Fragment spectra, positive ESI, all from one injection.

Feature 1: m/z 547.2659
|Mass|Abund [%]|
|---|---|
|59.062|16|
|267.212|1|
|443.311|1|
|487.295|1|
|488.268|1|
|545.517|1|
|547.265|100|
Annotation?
Ion formula probably C25H45N2O7P2+. This ion alone may not settle the call. Observed at 2.1 min.

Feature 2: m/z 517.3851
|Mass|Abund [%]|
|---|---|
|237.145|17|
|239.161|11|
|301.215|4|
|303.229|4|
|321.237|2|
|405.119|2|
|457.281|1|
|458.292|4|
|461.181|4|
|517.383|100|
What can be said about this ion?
Ion formula probably C30H54NaO5+. (p = 0.67). Observed at 2.3 min.
Fragment ions: 517.383 C30H54NaO5+ (precursor) | 301.215 C18H30NaO2+ | 239.161 C12H24NaO3+ | 237.145 C12H22NaO3+

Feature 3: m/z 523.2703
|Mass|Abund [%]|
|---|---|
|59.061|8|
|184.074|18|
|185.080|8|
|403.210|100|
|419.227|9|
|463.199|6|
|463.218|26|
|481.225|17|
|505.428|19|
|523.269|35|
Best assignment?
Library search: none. Formula: undetermined. Losses from the precursor: C3H6 to 481.225. Low-mass fragments fit 59.061 C2H7N2+. Observed at 2.4 min.

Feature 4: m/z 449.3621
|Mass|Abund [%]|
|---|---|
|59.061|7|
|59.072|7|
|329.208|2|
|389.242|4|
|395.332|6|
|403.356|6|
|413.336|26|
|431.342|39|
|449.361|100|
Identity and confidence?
Ion formula probably C28H49O4+. This ion alone may not settle the call. Observed at 2.5 min.

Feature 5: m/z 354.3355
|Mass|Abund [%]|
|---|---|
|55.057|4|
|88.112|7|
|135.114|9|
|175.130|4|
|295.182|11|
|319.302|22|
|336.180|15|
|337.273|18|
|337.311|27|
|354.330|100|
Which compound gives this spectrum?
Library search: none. Formula: undetermined. Losses from the precursor: NH3 to 337.311. Low-mass fragments fit 88.112 C5H14N+. Observed at 2.5 min.

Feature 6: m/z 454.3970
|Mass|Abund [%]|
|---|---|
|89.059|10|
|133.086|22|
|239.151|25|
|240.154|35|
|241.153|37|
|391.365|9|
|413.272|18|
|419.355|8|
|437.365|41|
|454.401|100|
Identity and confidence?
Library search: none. Formula: undetermined. Low-mass fragments fit 133.086 C6H13O3+, 89.059 C4H9O2+. Often a marker: 133.086 (polyethylene glycol unit), 89.059 (polyethylene glycol unit); isomers are possible. Observed at 2.5 min.

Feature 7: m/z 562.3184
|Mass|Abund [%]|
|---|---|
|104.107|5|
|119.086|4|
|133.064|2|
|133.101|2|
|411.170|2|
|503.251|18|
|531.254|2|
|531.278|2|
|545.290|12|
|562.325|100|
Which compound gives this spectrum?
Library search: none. Formula: undetermined. Losses from the precursor: CH5N to 531.278. Low-mass fragments fit 133.101 C10H13+, 119.086 C9H11+, 104.107 C5H14NO+. Often a marker: 104.107 (choline); isomers are possible. Observed at 2.6 min.

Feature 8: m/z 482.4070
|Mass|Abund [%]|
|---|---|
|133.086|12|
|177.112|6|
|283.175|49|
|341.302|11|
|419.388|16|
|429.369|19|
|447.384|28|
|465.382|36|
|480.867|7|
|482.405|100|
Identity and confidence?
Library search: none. Formula: undetermined. Losses from the precursor: NH3 to 465.382. Low-mass fragments fit 133.086 C6H13O3+. Often a marker: 133.086 (polyethylene glycol unit); isomers are possible. Observed at 2.9 min.

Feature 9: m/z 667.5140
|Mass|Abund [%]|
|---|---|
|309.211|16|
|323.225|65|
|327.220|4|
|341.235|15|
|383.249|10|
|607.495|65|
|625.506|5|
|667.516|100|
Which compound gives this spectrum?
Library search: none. Formula candidates: C36H77O6P2+ (100% of fragment height). Losses from the precursor: C2H4O2 to 607.495. Observed at 3.2 min.

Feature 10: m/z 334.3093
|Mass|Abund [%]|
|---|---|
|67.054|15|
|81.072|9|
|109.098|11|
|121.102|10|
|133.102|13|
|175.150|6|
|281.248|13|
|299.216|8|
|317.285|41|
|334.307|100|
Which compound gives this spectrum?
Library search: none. Formula: undetermined. Losses from the precursor: NH3 to 317.285. Low-mass fragments fit 121.102 C9H13+, 67.054 C5H7+. Observed at 3.2 min.

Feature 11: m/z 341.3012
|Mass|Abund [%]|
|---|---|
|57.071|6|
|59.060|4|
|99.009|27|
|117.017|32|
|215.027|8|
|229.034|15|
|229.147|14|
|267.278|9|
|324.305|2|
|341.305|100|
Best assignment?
Ion formula probably C21H41O3+. This ion alone may not settle the call. Observed at 3.6 min.

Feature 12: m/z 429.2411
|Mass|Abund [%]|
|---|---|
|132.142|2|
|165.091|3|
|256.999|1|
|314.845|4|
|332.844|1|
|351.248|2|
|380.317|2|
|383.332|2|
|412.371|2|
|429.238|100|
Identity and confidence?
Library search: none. Formula: undetermined. Observed at 3.8 min.

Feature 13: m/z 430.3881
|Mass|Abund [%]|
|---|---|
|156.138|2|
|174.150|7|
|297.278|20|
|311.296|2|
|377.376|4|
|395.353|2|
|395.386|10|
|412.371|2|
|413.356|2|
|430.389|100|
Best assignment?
Ion formula C25H52NO4+; adduct and structure open. Class: Fatty Acyls. This scan alone may not settle the call. (p = 0.95). Observed at 3.9 min.
Fragment ions: 430.389 C25H52NO4+ (precursor) | 395.353 C25H47O3+ (loss of H2O + NH3) | 311.296 C20H39O2+ | 297.278 C19H37O2+ | 174.150 C9H20NO2+ | 156.138 C9H18NO+

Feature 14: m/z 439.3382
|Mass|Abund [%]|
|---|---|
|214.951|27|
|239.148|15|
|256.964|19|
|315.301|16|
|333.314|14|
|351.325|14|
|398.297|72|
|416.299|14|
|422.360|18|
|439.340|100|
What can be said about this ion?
Ion formula probably C26H47O5+. This ion alone may not settle the call. Observed at 4.0 min.

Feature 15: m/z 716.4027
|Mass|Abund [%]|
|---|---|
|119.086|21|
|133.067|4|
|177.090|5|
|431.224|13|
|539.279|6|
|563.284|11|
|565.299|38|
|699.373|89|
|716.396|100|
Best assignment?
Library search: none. Formula candidates: C43H56F2N3O2S+ (100% of fragment height). Low-mass fragments fit 119.086 C9H11+. Observed at 4.1 min.

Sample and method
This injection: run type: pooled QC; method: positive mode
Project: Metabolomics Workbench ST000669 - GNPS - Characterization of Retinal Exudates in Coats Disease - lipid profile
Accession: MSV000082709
